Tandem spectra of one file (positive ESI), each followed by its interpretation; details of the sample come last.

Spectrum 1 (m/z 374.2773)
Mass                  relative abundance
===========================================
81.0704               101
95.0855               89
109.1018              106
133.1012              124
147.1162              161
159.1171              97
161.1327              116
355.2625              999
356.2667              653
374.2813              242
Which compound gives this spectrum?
Ion formula probably C24H37O3+. The selected precursor is its M+1 isotope peak. (p = 0.90). Eluted at 4.3 min.

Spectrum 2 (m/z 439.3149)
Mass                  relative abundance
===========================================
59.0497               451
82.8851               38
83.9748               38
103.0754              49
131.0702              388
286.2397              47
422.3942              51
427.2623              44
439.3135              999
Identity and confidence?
Ranked ion formulas (unconfirmed): C24H43N2O5+ 0.19. Fragments with one fitting formula: 131.0702 C6H11O3+, 103.0754 C5H11O2+, 59.0497 C3H7O+. Eluted at 4.3 min.

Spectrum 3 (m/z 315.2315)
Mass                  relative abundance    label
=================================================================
109.1009              94                    C8H13+
119.0857              152                   C9H11+
121.1008              76                    C9H13+
135.1157              75
143.0853              79                    C11H11+
147.1166              135                   C11H15+
173.1327              100                   C13H17+
252.0278              75
297.2193              166
315.2317              999                   C21H31O2+ (precursor)
What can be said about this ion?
C21H31O2+; most likely C21H30O2 as [M+H]+. No structure assigned. (p = 0.79). Eluted at 4.3 min.
Ranked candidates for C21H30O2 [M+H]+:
  16-Dehydropregnenolone, CC(=O)C1=CCC2C3CC=C4CC(O)CCC4(C)C3CCC12C, p=0.32
  CC=C1C(=O)CC2C3CC=C4CC(O)CCC4(C)C3CCC12C, p=0.18
  3alpha-Hydroxytibolone, C#CC1(O)CCC2C3C(C)CC4=C(CCC(O)C4)C3CCC21C, p=0.07
  CC1CC23CCC4C(C)(C)C5C=CC4(COC5=O)C2CCC1C3, p=0.05
  not listed, p=0.38

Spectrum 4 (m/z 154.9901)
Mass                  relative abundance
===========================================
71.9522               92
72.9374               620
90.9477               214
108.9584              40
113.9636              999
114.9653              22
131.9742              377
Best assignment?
Reads as inorganic or metal-containing ion. (p = 0.80). Eluted at 4.4 min.

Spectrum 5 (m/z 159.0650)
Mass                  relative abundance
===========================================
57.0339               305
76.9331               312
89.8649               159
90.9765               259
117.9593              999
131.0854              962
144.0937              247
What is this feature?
Reads as inorganic or metal-containing ion. A better scan would help confirm this. (p = 0.78). Eluted at 4.4 min.

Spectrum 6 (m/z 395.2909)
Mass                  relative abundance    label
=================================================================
70.0654               999                   C4H8N+
81.0702               88                    C6H9+
87.0915               389                   C4H11N2+
88.0757               112                   C4H10NO+
163.0757              69                    C10H11O2+
245.1903              98                    C17H25O+
330.2434              217                   C21H32NO2+ (loss of CH7NO2)
359.2696              407                   C22H35N2O2+ (loss of 2 H2O)
377.2804              566                   C22H37N2O3+ (loss of H2O)
395.2919              237                   C22H39N2O4+ (precursor)
What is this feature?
C22H39N2O4+; most likely C22H38N2O4 as [M+H]+. No structure assigned. (p = 0.82). Eluted at 4.5 min.

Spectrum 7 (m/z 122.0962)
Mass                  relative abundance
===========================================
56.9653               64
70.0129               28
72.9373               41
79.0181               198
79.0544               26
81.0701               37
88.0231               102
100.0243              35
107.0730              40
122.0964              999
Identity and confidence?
C8H12N+; most likely C8H11N as [M+H]+. No structure assigned. Eluted at 4.5 min.

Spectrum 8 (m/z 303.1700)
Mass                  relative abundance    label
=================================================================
50.9537               25
61.9700               27
124.0755              59                    C7H10NO+
166.0863              160                   C9H12NO2+
180.1028              69
184.1135              40
226.1253              35
243.1492              999                   C15H19N2O+ (loss of C2H4O2)
244.1528              56
303.1694              966                   C17H23N2O3+ (precursor)
Which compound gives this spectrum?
[M+H]+ of C17H22N2O3; a weak lead is CCC1=C(C)C(=O)NC1=Cc1[nH]c(C)c(CCC(=O)O)c1C or something close to it. (p = 0.51). Eluted at 4.5 min.
Ranked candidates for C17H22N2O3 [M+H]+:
  CCC1=C(C)C(=O)NC1=Cc1[nH]c(C)c(CCC(=O)O)c1C, p=0.29
  CCC1=C(CC)C(=Cc2[nH]cc(CCC(=O)O)c2C)NC1=O, p=0.05
  CCC1=C(C)C(=O)NC1=Cc1cc(C)c(CCCC(=O)O)[nH]1, p=0.04
  not listed, p=0.62

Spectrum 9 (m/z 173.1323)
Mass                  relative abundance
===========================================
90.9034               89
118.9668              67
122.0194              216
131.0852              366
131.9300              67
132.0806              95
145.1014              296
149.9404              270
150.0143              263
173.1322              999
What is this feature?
Ion formula C13H17+; adduct and structure open. A better scan would help confirm this. Eluted at 4.5 min.

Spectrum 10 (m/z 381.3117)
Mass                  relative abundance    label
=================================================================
58.0656               95                    C3H8N+
70.0654               999                   C4H8N+
81.0699               92                    C6H9+
95.0856               173                   C7H11+
109.1007              116                   C8H13+
231.2119              84
316.2639              90                    C21H34NO+ (loss of CH7NO2)
355.4142              85
363.2994              407                   C22H39N2O2+ (loss of H2O)
381.3141              321                   C22H41N2O3+ (precursor)
Which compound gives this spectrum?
C22H41N2O3+; most likely C22H40N2O3 as [M+H]+. No structure assigned. (p = 0.80). Eluted at 4.6 min.

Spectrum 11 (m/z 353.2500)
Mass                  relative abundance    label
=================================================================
143.0855              209                   C11H11+
157.1011              165                   C12H13+
225.1632              155                   C17H21+
235.1480              467                   C18H19+
253.1585              362                   C18H21O+
271.1690              421                   C18H23O2+ (loss of C6H10)
297.1835              184
317.2261              255                   C24H29+ (loss of 2 H2O)
335.2367              418                   C24H31O+ (loss of H2O)
353.2479              999                   C24H33O2+ (precursor)
Annotation?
Ion formula probably C24H33O2+. (p = 0.80). Eluted at 4.6 min.

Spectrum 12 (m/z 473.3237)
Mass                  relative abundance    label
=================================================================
74.9258               45
404.2146              62
431.2758              999                   C24H40NaO5+ (loss of C3H6)
432.2797              703
473.3235              547                   C27H46NaO5+ (precursor)
Best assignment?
C27H46NaO5+; most likely C27H46O5 as [M+Na]+. No structure assigned. (p = 0.84). Eluted at 4.7 min.
Ranked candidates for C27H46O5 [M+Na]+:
  CC(C)OC(=O)CCC(C)C1CCC2C3C(O)CC4CC(O)CCC4(C)C3CC(O)C12C, p=0.33
  CCCCCCCC1(CCC2CCC(O)C2CC=CCCCC(=O)OC(C)C)OC=CO1 (in silico), p=0.05
  not listed, p=0.62

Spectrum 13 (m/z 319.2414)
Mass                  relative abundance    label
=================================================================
98.9406               42
159.1168              94                    C12H15+
169.1020              50                    C13H13+
172.9852              46
209.1320              69                    C16H17+
223.1490              177                   C17H19+ (loss of C7H12)
237.1651              57
249.1623              50
277.1927              65
319.2423              999                   C24H31+ (precursor)
Which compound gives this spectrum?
Ion formula probably C24H31+. This ion alone may not settle the call. (p = 0.84). Eluted at 4.7 min.

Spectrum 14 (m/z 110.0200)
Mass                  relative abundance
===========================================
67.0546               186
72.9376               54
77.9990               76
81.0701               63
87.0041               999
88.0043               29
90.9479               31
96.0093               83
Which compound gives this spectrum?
Unknown. Eluted at 4.7 min.

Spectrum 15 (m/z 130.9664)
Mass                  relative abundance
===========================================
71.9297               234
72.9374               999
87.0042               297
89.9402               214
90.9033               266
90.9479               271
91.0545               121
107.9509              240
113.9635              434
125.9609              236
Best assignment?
Reads as inorganic or metal-containing ion. (p = 0.80). Eluted at 4.8 min.

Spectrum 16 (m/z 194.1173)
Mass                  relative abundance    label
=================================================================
57.0703               105                   C4H9+
58.0656               185                   C3H8N+
71.9521               248
109.1010              95                    C8H13+ (loss of C3H3NO2)
111.9682              128
112.9784              84
130.9889              102
135.0440              623                   C8H7O2+ (loss of C3H9N)
149.1328              72
194.1174              999                   C11H16NO2+ (precursor)
Identity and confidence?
C11H16NO2+; most likely C11H16NO2 as [M]+. No structure assigned. (p = 0.78). Eluted at 4.8 min.
Ranked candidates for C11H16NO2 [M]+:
  (4-carboxyphenyl)methyl-trimethylazanium, C[N+](C)(C)Cc1ccc(C(=O)O)cc1, p=0.48
  (3-carboxyphenyl)methyl-trimethylazanium, C[N+](C)(C)Cc1cccc(C(=O)O)c1, p=0.03
  not listed, p=0.49

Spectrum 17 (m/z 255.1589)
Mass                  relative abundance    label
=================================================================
57.0702               65                    C4H9+
109.1013              229                   C8H13+
137.0955              79                    C9H13O+
139.0753              150                   C8H11O2+
149.1325              140                   C11H17+
151.1479              59                    C11H19+
167.1434              78                    C11H19O+ (loss of C3H4O3)
193.1586              61                    C13H21O+ (loss of CH2O3)
195.1376              999                   C12H19O2+ (loss of C2H4O2)
232.9279              137
Annotation?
C14H23O4+; most likely C14H22O4 as [M+H]+. No structure assigned. (p = 0.89). Eluted at 4.8 min.

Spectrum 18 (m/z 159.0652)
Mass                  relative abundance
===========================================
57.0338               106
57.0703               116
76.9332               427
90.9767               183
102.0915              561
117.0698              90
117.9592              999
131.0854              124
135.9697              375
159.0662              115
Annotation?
Reads as inorganic or metal-containing ion. A better scan would help confirm this. (p = 0.78). Eluted at 4.8 min.

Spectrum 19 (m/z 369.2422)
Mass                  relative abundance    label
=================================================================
157.1018              106                   C12H13+
173.0965              149                   C12H13O+
175.1116              146                   C12H15O+
227.1457              83
242.7809              74
305.2297              77
315.1966              95
333.2206              136                   C24H29O+ (loss of 2 H2O)
351.2322              153                   C24H31O2+ (loss of H2O)
369.2434              999                   C24H33O3+ (precursor)
What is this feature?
Ion formula probably C24H33O3+. (p = 0.87). Eluted at 4.8 min.
Ranked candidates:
  12alpha-hydroxy-3-oxochola-4,6-dien-24-oate, CC(CCC(=O)O)C1CCC2C3C=CC4=CC(=O)CCC4(C)C3CC(O)C12C as [M+H-H2O]+, p=0.29
  CC(C=CC(=O)O)C1CCC2C3C=CC4=CC(=O)CCC4(C)C3CCC12C as [M+H]+, p=0.13
  CC12CCC(O)C=C1C1CC1C1C2CCC2(C)C1C1CC1C21CCC(=O)O1 as [M+H]+, p=0.04
  not listed, p=0.54

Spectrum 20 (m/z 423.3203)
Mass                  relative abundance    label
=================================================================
93.0698               52                    C7H9+
95.0855               184                   C7H11+
107.0854              78                    C8H11+
109.1010              50                    C8H13+
135.1172              67                    C10H15+
161.1316              51                    C12H17+
187.1472              59                    C14H19+
279.2177              51
405.2631              230
423.3197              999                   C24H43N2O4+ (precursor)
What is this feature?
C24H43N2O4+; most likely C24H42N2O4 as [M+H]+. No structure assigned. A better scan would help confirm this. (p = 0.82). Eluted at 4.8 min.

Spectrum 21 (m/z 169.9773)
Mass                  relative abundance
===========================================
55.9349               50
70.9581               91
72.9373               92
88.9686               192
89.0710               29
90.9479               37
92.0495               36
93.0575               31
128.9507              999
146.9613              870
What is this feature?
Reads as inorganic or metal-containing ion. (p = 0.80). Eluted at 4.9 min.

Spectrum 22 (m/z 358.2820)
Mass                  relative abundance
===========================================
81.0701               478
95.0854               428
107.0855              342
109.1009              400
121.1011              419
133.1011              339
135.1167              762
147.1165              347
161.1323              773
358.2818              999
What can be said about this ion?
[M+H-2H2O]+ of C24H40O4; a weak lead is ChenoDeoxyCholic acid, CC(CCC(=O)O)C1CCC2C3C(O)CC4CC(O)CCC4(C)C3CCC12C or something close to it. The selected precursor is its M+1 isotope peak. (p = 0.61). Eluted at 5.0 min.

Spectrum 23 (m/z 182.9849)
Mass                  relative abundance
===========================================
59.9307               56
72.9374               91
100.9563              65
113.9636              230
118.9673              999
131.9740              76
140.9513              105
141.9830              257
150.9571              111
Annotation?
Reads as inorganic or metal-containing ion. (p = 0.80). Eluted at 5.0 min.

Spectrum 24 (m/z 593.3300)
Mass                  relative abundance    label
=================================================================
136.1125              91                    C9H14N+
180.1019              999                   C10H14NO2+
199.8422              57
223.2348              57
237.8060              59
254.2290              61
299.1744              141                   C18H23N2O2+
303.1690              119
341.3284              63
347.1592              109                   C18H23N2O5+
Best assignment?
[M+H]+ of C33H44N4O6; best candidate, uncertain: Urobilinogen, CCC1=C(C)C(Cc2[nH]c(Cc3[nH]c(CC4NC(=O)C(C)=C4CC)c(C)c3CCC(=O)O)c(CCC(=O)O)c2C)NC1=O. (p = 0.57). Eluted at 5.0 min.
Ranked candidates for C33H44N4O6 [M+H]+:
  Urobilinogen, CCC1=C(C)C(Cc2[nH]c(Cc3[nH]c(CC4NC(=O)C(C)=C4CC)c(C)c3CCC(=O)O)c(CCC(=O)O)c2C)NC1=O, p=0.57
  CCC1=C(C)C(Cc2[nH]c(Cc3[nH]c(CC4NC(=O)C(CC)=C4C)c(C)c3CCC(=O)O)c(CCC(=O)O)c2C)NC1=O, p=0.08
  not listed, p=0.35

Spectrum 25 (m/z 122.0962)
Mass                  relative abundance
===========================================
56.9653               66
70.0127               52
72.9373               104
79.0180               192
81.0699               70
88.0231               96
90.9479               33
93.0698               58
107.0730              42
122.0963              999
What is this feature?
Ion formula C8H12N+; adduct and structure open. Eluted at 5.1 min.

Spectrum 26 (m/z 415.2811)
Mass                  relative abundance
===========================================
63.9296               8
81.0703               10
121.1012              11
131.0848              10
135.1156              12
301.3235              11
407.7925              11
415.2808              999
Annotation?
C24H40NaO4+; most likely C24H40O4 as [M+Na]+. No structure assigned. Eluted at 5.1 min.

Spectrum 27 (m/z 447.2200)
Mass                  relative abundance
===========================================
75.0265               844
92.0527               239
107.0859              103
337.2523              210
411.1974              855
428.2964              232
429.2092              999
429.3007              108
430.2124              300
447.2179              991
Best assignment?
Ranked ion formulas (unconfirmed): C25H35O5S+ 0.19. Precursor loses H2O to 429.2092. Fragments with one fitting formula: 107.0859 C8H11+. Eluted at 5.1 min.

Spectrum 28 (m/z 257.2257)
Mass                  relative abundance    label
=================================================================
95.0856               217                   C7H11+
109.1011              137                   C8H13+
121.1013              116                   C9H13+
135.1165              183                   C10H15+
140.0680              382
147.1164              249                   C11H15+
149.1321              136                   C11H17+
161.1324              314                   C12H17+ (loss of C7H12)
175.1476              143                   C13H19+ (loss of C6H10)
257.2260              999                   C19H29+ (precursor)
What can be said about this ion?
Ion formula C19H29+; adduct and structure open. (p = 1.00). Eluted at 5.2 min.
Ranked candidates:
  Androstane-3,17-diol, CC12CCC3C(CCC4CC(O)CCC43C)C1CCC2O as [M+H-2H2O]+, p=0.30
  Androstenol, CC12C=CCC1C1CCC3CC(O)CCC3(C)C1CC2 as [M+H-H2O]+, p=0.11
  CC12CCCC=C1CCC1C2CCC2(C)C(O)CCC12 as [M+H-H2O]+, p=0.09
  CC12CCCCC1=CCC1C2=CCC2(C)CCCC12 as [M+H]+, p=0.04
  not listed, p=0.46

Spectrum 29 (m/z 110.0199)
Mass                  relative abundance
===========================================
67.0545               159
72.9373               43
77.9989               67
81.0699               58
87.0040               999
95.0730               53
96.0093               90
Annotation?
Probably not a sample metabolite as such: magnesium adduct ion, MgC2H4N3O+. A better scan would help confirm this. (p = 0.90). Eluted at 5.2 min.

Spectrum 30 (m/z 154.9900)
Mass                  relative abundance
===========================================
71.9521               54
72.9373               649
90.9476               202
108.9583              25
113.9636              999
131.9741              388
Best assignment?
Reads as inorganic or metal-containing ion. (p = 0.80). Eluted at 5.2 min.

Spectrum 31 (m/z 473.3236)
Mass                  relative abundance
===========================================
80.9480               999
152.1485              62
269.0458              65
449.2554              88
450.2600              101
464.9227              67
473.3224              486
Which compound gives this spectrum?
Ion formula probably C29H45O5+. A better scan would help confirm this. Some main peaks are unassigned, so the spectrum may be mixed. Eluted at 5.2 min.

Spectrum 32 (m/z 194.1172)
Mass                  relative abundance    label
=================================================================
58.0656               169                   C3H8N+
71.9521               175
111.9682              71
112.9666              27
112.9783              27
129.9789              23
130.9893              50
135.0439              589                   C8H7O2+ (loss of C3H9N)
135.1169              65                    C10H15+ (loss of CHNO2)
194.1174              999                   C11H16NO2+ (precursor)
What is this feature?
C11H16NO2+; most likely C11H16NO2 as [M]+. No structure assigned. (p = 0.80). Eluted at 5.2 min.
Ranked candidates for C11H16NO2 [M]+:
  (4-carboxyphenyl)methyl-trimethylazanium, C[N+](C)(C)Cc1ccc(C(=O)O)cc1, p=0.48
  (3-carboxyphenyl)methyl-trimethylazanium, C[N+](C)(C)Cc1cccc(C(=O)O)c1, p=0.03
  not listed, p=0.49

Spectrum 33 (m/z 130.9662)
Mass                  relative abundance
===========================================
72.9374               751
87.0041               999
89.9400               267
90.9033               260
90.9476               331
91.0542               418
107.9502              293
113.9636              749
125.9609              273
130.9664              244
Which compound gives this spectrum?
Reads as inorganic or metal-containing ion. (p = 0.80). Eluted at 5.3 min.

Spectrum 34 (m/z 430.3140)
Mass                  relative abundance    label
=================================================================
75.0265               999                   C3H7S+
81.0699               114                   C6H9+
92.0527               182                   C3H10NS+
107.0848              73                    C8H11+
111.9259              73
121.1009              89                    C9H13+
133.1014              136                   C10H13+
161.1332              85                    C12H17+
339.2674              130                   C24H35O+ (loss of C3H9NS)
430.3154              346                   C27H44NOS+ (precursor)
Which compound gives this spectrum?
C27H44NOS+; most likely C27H47NO3S as [M+H-2H2O]+. No structure assigned. (p = 0.76). Eluted at 5.3 min.
Ranked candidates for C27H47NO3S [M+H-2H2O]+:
  CSCCNC(=O)CCC(C)C1CCC2C3C(O)CC4CC(O)CCC4(C)C3CCC12C, p=0.24
  CSCCNC(=O)CCC(C)C1CCC2C3CC(O)C4CC(O)CCC4(C)C3CCC12C (in silico), p=0.11
  CSCCNC(=O)CCC(C)C1CCC2C3CCC4CC(O)CCC4(C)C3CC(O)C12C, p=0.04
  not listed, p=0.61

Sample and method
Organism: Rattus norvegicus
Mass spectrometer: Q Exactive
Preparation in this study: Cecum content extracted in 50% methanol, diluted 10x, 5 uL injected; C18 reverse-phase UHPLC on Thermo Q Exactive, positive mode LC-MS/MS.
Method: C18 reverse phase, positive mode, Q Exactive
Material: cecum
Setting: site NY
Extract: 50% MeOH
Study: CMI - SEED - Cecum Metabolomics
Tags: rat, cecum, SEED, CMI
Accession: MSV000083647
